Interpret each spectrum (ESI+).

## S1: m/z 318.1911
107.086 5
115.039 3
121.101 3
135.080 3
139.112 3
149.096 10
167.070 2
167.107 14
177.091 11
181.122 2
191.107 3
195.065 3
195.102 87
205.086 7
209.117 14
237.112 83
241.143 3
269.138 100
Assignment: Ion C15H28NO6+, likely [M+NH4]+ of C15H24O6; structure open. It comes off at 9.0 min.

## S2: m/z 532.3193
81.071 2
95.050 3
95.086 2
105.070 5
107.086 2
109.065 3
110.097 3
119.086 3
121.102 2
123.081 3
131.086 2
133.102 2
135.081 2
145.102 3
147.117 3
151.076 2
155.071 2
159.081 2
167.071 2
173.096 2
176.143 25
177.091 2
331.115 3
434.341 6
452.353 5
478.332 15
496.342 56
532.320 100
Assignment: By mass alone: 109.065 C7H9O+, 105.070 C8H9+, 95.050 C6H7O+. No confident formula. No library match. It comes off at 9.0 min.

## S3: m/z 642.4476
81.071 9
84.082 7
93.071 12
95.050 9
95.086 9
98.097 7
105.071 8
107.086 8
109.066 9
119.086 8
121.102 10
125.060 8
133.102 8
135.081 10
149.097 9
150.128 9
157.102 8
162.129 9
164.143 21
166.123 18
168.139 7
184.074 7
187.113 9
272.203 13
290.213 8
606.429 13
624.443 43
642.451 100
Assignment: Tentative composition C37H60N3O6+. Confidence 0.54. It comes off at 9.0 min.
Peaks: m/z 642.451 precursor | m/z 606.429 C37H56N3O4+ | m/z 290.213 C18H28NO2+ | m/z 272.203 C18H26NO+ | m/z 187.113 C13H15O+ | m/z 184.074 C9H12O4+• | m/z 168.139 C10H18NO+ | m/z 166.123 C10H16NO+ | m/z 164.143 C11H18N+ | m/z 162.129 C11H16N+ | m/z 157.102 C12H13+ | m/z 150.128 C10H16N+ | m/z 149.097 C10H13O+ | m/z 135.081 C9H11O+ | m/z 133.102 C10H13+ | m/z 125.060 C7H9O2+ | m/z 121.102 C9H13+ | m/z 119.086 C9H11+ | m/z 109.066 C7H9O+ | m/z 107.086 C8H11+ | m/z 105.071 C8H9+ | m/z 98.097 C6H12N+ | m/z 95.086 C7H11+ | m/z 95.050 C6H7O+ | m/z 93.071 C7H9+ | m/z 84.082 C5H10N+ | m/z 81.071 C6H9+

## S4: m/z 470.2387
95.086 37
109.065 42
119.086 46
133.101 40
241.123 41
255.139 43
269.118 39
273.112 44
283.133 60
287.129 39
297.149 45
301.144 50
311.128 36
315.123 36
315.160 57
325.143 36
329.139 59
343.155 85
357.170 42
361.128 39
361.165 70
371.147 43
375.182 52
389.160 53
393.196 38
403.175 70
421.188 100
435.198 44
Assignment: Composition C23H36NO9+; not identified further. Confidence 0.99. It comes off at 9.0 min.
Peaks: m/z 389.160 C21H25O7+ | m/z 375.182 C21H27O6+ | m/z 361.165 C20H25O6+ | m/z 357.170 C21H25O5+ | m/z 343.155 C20H23O5+ | m/z 255.139 C17H19O2+ | m/z 241.123 C16H17O2+ | m/z 133.101 C10H13+ | m/z 119.086 C9H11+ | m/z 109.065 C7H9O+ | m/z 95.086 C7H11+

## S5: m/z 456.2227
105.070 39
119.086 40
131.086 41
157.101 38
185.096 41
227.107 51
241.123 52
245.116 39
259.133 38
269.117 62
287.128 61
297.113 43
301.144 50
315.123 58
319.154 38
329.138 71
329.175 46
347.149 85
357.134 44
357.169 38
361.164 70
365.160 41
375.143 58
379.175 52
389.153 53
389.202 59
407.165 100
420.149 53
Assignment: Ion C22H34NO9+, likely [M+NH4]+ of C22H30O9; structure open. It comes off at 9.0 min.

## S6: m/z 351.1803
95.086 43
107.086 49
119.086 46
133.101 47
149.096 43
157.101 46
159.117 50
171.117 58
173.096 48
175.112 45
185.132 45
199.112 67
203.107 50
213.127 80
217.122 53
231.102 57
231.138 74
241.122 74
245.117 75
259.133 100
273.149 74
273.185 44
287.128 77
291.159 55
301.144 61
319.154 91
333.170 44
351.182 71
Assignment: Ion C19H27O6+, likely [M+H]+ of C19H26O6; structure open. Confidence 0.84. It comes off at 9.0 min.
Peaks: m/z 351.182 precursor | m/z 319.154 C18H23O5+ | m/z 301.144 C18H21O4+ | m/z 287.128 C17H19O4+ | m/z 273.185 C18H25O2+ | m/z 273.149 C17H21O3+ | m/z 259.133 C16H19O3+ | m/z 245.117 C15H17O3+ | m/z 241.122 C16H17O2+ | m/z 231.102 C14H15O3+ | m/z 217.122 C14H17O2+ | m/z 213.127 C15H17O+ | m/z 203.107 C13H15O2+ | m/z 199.112 C14H15O+ | m/z 185.132 C14H17+ | m/z 175.112 C12H15O+ | m/z 173.096 C12H13O+ | m/z 171.117 C13H15+ | m/z 159.117 C12H15+ | m/z 157.101 C12H13+ | m/z 149.096 C10H13O+ | m/z 133.101 C10H13+ | m/z 119.086 C9H11+ | m/z 107.086 C8H11+ | m/z 95.086 C7H11+

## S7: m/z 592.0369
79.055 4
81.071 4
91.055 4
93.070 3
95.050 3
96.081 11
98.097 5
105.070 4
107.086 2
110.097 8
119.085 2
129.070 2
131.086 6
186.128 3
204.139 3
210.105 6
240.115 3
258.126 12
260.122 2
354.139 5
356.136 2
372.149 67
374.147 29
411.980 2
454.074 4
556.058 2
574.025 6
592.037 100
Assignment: By mass alone: 131.086 C10H11+, 110.097 C7H12N+, 105.070 C8H9+, 98.097 C6H12N+, 96.081 C6H10N+, 91.055 C7H7+, 81.071 C6H9+, 79.055 C6H7+. No confident formula. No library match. It comes off at 9.0 min.

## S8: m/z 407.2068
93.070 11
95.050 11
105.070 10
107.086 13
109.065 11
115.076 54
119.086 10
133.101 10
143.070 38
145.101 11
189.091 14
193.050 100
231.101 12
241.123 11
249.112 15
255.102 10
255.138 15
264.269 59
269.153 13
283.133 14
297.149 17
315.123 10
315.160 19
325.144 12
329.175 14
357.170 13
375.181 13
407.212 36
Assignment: Ion C22H31O7+, likely [M+H]+ of C22H30O7; structure open. Confidence 0.88. It comes off at 9.0 min.
Peaks: m/z 407.212 precursor | m/z 375.181 C21H27O6+ | m/z 357.170 C21H25O5+ | m/z 329.175 C20H25O4+ | m/z 325.144 C20H21O4+ | m/z 315.160 C19H23O4+ | m/z 297.149 C19H21O3+ | m/z 255.138 C17H19O2+ | m/z 241.123 C16H17O2+ | m/z 231.101 C14H15O3+ | m/z 193.050 C10H9O4+ | m/z 189.091 C12H13O2+ | m/z 145.101 C11H13+ | m/z 143.070 C7H11O3+ | m/z 133.101 C10H13+ | m/z 119.086 C9H11+ | m/z 115.076 C6H11O2+ | m/z 109.065 C7H9O+ | m/z 107.086 C8H11+ | m/z 105.070 C8H9+ | m/z 95.050 C6H7O+ | m/z 93.070 C7H9+

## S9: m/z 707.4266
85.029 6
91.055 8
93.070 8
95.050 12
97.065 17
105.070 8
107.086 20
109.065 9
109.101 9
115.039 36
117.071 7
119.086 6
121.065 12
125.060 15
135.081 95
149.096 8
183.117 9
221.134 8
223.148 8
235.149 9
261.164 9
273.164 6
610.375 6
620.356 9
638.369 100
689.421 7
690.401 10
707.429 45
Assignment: Losses from the precursor: NH3 to 690.401. Ranked ion formulas (unconfirmed): C41H59N2O8+ (score 0.55, explains 96%). Assuming C41H59N2O8+: peaks explained: 690.401 C41H56NO8+, 638.369 C37H52NO8+, 610.375 C36H52NO7+, 273.164 C21H21+, 261.164 C20H21+, 235.149 C18H19+, 223.148 C17H19+, 221.134 C17H17+, 183.117 C14H15+, 149.096 C10H13O+, 135.081 C9H11O+, 125.060 C7H9O2+, 121.065 C8H9O+, 119.086 C9H11+, 117.071 C9H9+, 115.039 C5H7O3+, 109.101 C8H13+, 109.065 C7H9O+, 107.086 C8H11+, 105.070 C8H9+, 97.065 C6H9O+, 95.050 C6H7O+, 93.070 C7H9+, 91.055 C7H7+, 85.029 C4H5O2+. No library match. It comes off at 9.0 min.

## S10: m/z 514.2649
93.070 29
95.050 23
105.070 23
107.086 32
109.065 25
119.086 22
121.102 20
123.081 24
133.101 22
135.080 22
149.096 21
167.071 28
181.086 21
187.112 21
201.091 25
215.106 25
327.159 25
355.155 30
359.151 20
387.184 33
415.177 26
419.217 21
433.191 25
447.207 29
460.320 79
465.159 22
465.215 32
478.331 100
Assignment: Tentative composition C25H40NO10+. Another ion of the same compound would help confirm this. Confidence 0.83. It comes off at 9.0 min.
Peaks: m/z 465.215 C24H33O9+ | m/z 419.217 C19H33NO9+• | m/z 415.177 C23H27O7+ | m/z 201.091 C13H13O2+ | m/z 187.112 C13H15O+ | m/z 181.086 C10H13O3+ | m/z 167.071 C9H11O3+ | m/z 149.096 C10H13O+ | m/z 135.080 C9H11O+ | m/z 133.101 C10H13+ | m/z 123.081 C8H11O+ | m/z 121.102 C9H13+ | m/z 119.086 C9H11+ | m/z 109.065 C7H9O+ | m/z 107.086 C8H11+ | m/z 105.070 C8H9+ | m/z 95.050 C6H7O+ | m/z 93.070 C7H9+

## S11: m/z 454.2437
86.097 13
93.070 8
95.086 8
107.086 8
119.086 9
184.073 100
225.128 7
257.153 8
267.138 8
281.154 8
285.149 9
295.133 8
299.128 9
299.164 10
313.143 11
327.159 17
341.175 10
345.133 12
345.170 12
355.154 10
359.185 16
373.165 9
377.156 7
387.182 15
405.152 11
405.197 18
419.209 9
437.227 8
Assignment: By mass alone: 119.086 C9H11+, 107.086 C8H11+, 95.086 C7H11+, 93.070 C7H9+, 86.097 C5H12N+. No confident formula. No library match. It comes off at 9.1 min.

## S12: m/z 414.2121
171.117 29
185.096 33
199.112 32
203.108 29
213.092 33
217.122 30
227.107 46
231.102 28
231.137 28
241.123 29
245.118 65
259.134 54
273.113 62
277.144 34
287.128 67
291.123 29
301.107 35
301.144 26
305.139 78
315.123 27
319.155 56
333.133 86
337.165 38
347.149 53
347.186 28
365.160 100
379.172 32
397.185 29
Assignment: Ion C20H32NO8+, likely [M+NH4]+ of C20H28O8; structure open. Confidence 0.96. It comes off at 9.1 min.
Peaks: m/z 347.149 C19H23O6+ | m/z 337.165 C18H25O6+ | m/z 319.155 C18H23O5+ | m/z 315.123 C18H19O5+ | m/z 305.139 C17H21O5+ | m/z 301.144 C18H21O4+ | m/z 301.107 C17H17O5+ | m/z 287.128 C17H19O4+ | m/z 277.144 C16H21O4+ | m/z 227.107 C15H15O2+ | m/z 213.092 C14H13O2+ | m/z 203.108 C13H15O2+ | m/z 199.112 C14H15O+ | m/z 185.096 C13H13O+ | m/z 171.117 C13H15+

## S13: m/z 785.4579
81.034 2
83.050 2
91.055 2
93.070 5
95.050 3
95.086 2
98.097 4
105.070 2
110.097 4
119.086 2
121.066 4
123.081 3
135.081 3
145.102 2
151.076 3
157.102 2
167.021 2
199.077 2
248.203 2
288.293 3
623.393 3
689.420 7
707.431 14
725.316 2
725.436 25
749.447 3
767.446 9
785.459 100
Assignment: By mass alone: 145.102 C11H13+, 135.081 C9H11O+, 123.081 C8H11O+, 119.086 C9H11+, 110.097 C7H12N+, 105.070 C8H9+, 98.097 C6H12N+, 95.086 C7H11+, 93.070 C7H9+, 91.055 C7H7+, 83.050 C5H7O+. No confident formula. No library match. It comes off at 9.1 min.

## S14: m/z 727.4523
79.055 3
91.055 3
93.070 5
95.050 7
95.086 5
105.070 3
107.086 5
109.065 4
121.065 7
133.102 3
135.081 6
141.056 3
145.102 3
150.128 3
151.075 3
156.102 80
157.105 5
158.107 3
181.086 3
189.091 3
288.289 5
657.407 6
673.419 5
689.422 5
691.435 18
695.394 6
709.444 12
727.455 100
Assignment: Losses from the precursor: H2O to 709.444. By mass alone: 156.102 C8H14NO2+, 135.081 C9H11O+, 121.065 C8H9O+, 109.065 C7H9O+, 107.086 C8H11+, 95.050 C6H7O+, 93.070 C7H9+. Ranked ion formulas (unconfirmed): C41H63N2O9+ (score 0.44, explains 76%). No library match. It comes off at 9.1 min.

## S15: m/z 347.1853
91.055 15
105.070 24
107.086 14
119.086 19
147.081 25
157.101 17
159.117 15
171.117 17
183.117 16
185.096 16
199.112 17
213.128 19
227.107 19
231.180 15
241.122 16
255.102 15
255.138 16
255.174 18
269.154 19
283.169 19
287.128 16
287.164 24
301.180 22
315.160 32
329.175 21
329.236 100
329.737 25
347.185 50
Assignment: Composition C20H27O5+; not identified further. Confidence 1.00. It comes off at 9.1 min.
Peaks: m/z 347.185 precursor | m/z 315.160 C19H23O4+ | m/z 301.180 C19H25O3+ | m/z 287.164 C18H23O3+ | m/z 287.128 C17H19O4+ | m/z 283.169 C19H23O2+ | m/z 269.154 C18H21O2+ | m/z 255.174 C18H23O+ | m/z 255.138 C17H19O2+ | m/z 241.122 C16H17O2+ | m/z 227.107 C15H15O2+ | m/z 213.128 C15H17O+ | m/z 199.112 C14H15O+ | m/z 185.096 C13H13O+ | m/z 183.117 C14H15+ | m/z 171.117 C13H15+ | m/z 159.117 C12H15+ | m/z 157.101 C12H13+ | m/z 147.081 C10H11O+ | m/z 119.086 C9H11+ | m/z 107.086 C8H11+ | m/z 105.070 C8H9+ | m/z 91.055 C7H7+

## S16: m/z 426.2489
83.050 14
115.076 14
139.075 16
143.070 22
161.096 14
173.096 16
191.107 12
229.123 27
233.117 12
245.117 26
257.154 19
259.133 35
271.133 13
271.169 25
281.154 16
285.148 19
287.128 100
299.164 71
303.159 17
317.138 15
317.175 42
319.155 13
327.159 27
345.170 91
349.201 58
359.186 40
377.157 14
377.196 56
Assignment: Ion C22H36NO7+, likely [M+NH4]+ of C22H32O7; structure open. It comes off at 9.1 min.

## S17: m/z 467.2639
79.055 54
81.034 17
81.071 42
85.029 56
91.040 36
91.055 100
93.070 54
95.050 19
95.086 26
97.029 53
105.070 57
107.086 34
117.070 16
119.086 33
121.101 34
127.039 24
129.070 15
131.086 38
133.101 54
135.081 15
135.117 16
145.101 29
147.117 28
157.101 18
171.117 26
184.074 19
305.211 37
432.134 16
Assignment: Probably MGMG 16:4, C25H40O9, as [M+H-H2O]+. Confidence 0.78. It comes off at 9.2 min.
Peaks: m/z 184.074 C9H12O4+• | m/z 171.117 C13H15+ | m/z 157.101 C12H13+ | m/z 147.117 C11H15+ | m/z 145.101 C11H13+ | m/z 135.117 C10H15+ | m/z 135.081 C9H11O+ | m/z 133.101 C10H13+ | m/z 131.086 C10H11+ | m/z 129.070 C10H9+ | m/z 127.039 C6H7O3+ | m/z 121.101 C9H13+ | m/z 119.086 C9H11+ | m/z 117.070 C9H9+ | m/z 107.086 C8H11+ | m/z 105.070 C8H9+ | m/z 97.029 C5H5O2+ | m/z 95.086 C7H11+ | m/z 95.050 C6H7O+ | m/z 93.070 C7H9+ | m/z 91.055 C7H7+ | m/z 91.040 C3H7O3+ | m/z 85.029 C4H5O2+ | m/z 81.071 C6H9+ | m/z 81.034 C5H5O+ | m/z 79.055 C6H7+

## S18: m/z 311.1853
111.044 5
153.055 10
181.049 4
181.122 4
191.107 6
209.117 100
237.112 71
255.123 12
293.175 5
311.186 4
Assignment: Ion C17H27O5+, likely [M+H]+ of C17H26O5; structure open. Confidence 0.83. It comes off at 9.2 min.
Peaks: m/z 311.186 precursor | m/z 237.112 C13H17O4+ | m/z 209.117 C12H17O3+ | m/z 191.107 C12H15O2+ | m/z 181.049 C9H9O4+ | m/z 153.055 C8H9O3+ | m/z 111.044 C6H7O2+

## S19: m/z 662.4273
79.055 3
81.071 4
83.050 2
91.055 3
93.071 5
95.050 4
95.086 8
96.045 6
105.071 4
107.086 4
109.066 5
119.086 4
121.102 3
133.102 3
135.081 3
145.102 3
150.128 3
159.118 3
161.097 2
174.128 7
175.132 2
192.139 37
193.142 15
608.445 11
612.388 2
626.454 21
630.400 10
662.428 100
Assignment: Composition C37H60NO9+; not identified further. A better scan would help confirm this. Confidence 0.91. It comes off at 9.2 min.
Peaks: m/z 662.428 precursor | m/z 192.139 C12H18NO+ | m/z 174.128 C12H16N+ | m/z 161.097 C11H13O+ | m/z 159.118 C12H15+ | m/z 150.128 C10H16N+ | m/z 145.102 C11H13+ | m/z 135.081 C9H11O+ | m/z 133.102 C10H13+ | m/z 121.102 C9H13+ | m/z 119.086 C9H11+ | m/z 109.066 C7H9O+ | m/z 107.086 C8H11+ | m/z 105.071 C8H9+ | m/z 96.045 C5H6NO+ | m/z 95.086 C7H11+ | m/z 95.050 C6H7O+ | m/z 93.071 C7H9+ | m/z 91.055 C7H7+ | m/z 83.050 C5H7O+ | m/z 81.071 C6H9+ | m/z 79.055 C6H7+

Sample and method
Source given for the study: environmental samples
Mass spectrometer: Q Exactive
Run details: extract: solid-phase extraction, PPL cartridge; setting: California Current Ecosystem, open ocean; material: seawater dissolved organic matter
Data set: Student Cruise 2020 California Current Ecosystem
